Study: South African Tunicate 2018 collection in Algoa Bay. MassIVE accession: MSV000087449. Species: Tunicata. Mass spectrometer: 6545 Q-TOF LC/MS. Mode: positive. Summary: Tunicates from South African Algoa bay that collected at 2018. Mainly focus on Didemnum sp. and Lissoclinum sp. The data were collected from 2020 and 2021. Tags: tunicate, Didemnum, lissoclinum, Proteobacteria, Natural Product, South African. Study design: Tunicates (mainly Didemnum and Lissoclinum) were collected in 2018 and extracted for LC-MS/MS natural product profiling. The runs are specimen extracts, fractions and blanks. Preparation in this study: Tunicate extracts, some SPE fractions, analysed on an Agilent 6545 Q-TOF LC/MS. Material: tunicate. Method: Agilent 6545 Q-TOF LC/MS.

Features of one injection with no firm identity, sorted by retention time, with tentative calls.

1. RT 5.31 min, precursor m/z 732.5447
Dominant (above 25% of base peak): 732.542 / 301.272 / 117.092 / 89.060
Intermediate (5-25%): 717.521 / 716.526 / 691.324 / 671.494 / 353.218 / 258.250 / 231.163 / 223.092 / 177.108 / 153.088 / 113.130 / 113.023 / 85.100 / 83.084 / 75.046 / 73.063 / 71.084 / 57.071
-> C36H78NO13+; most likely C36H74O13 as [M+NH4]+. No structure assigned.

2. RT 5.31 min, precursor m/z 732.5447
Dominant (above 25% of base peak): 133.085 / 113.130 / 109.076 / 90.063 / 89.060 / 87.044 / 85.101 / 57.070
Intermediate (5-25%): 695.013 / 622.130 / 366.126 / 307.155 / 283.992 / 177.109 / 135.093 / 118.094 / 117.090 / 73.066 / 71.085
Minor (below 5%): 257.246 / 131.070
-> [M+NH4]+ of C36H74O13; a weak lead is CCCCCCCCCCCCOCCOCCOCCOCCOCCOCCOCCOCCOCCOCCOCCOCCO or something close to it. A better scan would help confirm this. (p = 0.66).
Ranked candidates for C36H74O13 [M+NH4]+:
- CCCCCCCCCCCCOCCOCCOCCOCCOCCOCCOCCOCCOCCOCCOCCOCCO 66%
- CCCCCCCCOCCOCCOCCOCCOCCOCCOCCOCCOCCOCCOCCOCCOCCCC 3%
- CCCCCCOCCOCCOCCOCCOCCOCCOCCOCCOCCOCCOCCOCCOCCCCCC 3%
- CCCCCCCCCCCCC(O)COCCOCCOCCOCCOCCOCCOCCOCCOCCOCCOCCO 3%
- CCCCCCCOCCOCCOCCOCCOCCOCCOCCOCCOCCOCCOCCOCCOCCCCC 3%
- something else 22%
Assigned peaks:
- 307.155 C17H23O5+
- 89.060 C4H9O2+
- 87.044 C4H7O2+
- 85.101 C6H13+
- 71.085 C5H11+
- 57.070 C4H9+

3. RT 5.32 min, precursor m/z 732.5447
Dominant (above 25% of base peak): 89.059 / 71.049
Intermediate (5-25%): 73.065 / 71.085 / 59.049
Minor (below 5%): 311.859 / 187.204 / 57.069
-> Ion formula probably C36H78NO13+. (p = 0.69).
Ranked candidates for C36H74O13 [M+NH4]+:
- CCCCCCCCCCCCOCCOCCOCCOCCOCCOCCOCCOCCOCCOCCOCCOCCO 39%
- something else 61%
Assigned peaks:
- 89.059 C4H9O2+
- 73.065 C4H9O+
- 71.085 C5H11+
- 71.049 C4H7O+
- 59.049 C3H7O+

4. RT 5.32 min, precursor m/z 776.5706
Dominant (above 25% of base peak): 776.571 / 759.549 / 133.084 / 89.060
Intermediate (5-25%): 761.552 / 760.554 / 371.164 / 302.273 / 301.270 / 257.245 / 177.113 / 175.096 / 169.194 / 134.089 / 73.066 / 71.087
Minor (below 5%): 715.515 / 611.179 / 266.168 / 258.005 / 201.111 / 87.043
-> Ion formula probably C38H82NO14+. A better scan would help confirm this.

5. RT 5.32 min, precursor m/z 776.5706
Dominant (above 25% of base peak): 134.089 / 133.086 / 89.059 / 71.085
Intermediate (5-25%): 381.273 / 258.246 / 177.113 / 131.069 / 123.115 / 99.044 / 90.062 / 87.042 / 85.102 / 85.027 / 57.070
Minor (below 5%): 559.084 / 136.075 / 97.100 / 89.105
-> [M+NH4]+ of C38H78O14; a weak lead is CCCCCCCCCCCCOCCOCCOCCOCCOCCOCCOCCOCCOCCOCCOCCOCCOCCO or something close to it. A better scan would help confirm this. (p = 0.65).
Ranked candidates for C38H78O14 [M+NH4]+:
- CCCCCCCCCCCCOCCOCCOCCOCCOCCOCCOCCOCCOCCOCCOCCOCCOCCO 65%
- something else 35%
Assigned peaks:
- 133.086 C6H13O3+
- 99.044 C5H7O2+
- 89.059 C4H9O2+
- 71.085 C5H11+
- 57.070 C4H9+

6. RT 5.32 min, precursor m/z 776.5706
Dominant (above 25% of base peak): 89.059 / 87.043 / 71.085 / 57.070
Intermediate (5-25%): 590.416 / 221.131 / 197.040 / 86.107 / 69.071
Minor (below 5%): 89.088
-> [M+NH4]+ of C38H78O14; a weak lead is CCCCCCCCCCCCOCCOCCOCCOCCOCCOCCOCCOCCOCCOCCOCCOCCOCCO or something close to it. A better scan would help confirm this. (p = 0.65).
Ranked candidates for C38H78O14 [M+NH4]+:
- CCCCCCCCCCCCOCCOCCOCCOCCOCCOCCOCCOCCOCCOCCOCCOCCOCCO 65%
- something else 35%
Assigned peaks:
- 89.059 C4H9O2+
- 71.085 C5H11+
- 69.071 C5H9+
- 57.070 C4H9+

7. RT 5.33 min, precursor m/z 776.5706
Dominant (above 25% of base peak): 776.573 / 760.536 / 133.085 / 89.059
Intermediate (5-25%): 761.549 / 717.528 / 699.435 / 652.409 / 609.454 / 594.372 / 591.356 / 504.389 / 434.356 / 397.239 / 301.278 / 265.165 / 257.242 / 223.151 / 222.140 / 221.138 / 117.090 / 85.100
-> Ion formula probably C38H82NO14+. A better scan would help confirm this.

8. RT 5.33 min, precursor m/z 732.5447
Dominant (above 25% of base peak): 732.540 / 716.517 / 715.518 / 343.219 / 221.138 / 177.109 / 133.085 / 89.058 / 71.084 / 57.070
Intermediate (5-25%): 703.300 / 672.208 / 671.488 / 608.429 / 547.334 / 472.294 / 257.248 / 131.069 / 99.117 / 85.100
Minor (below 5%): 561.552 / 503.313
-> Losses from the precursor: NH3 to 715.518. Low-mass fragments fit 99.117 C7H15+, 57.070 C4H9+. No confident formula. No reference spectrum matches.
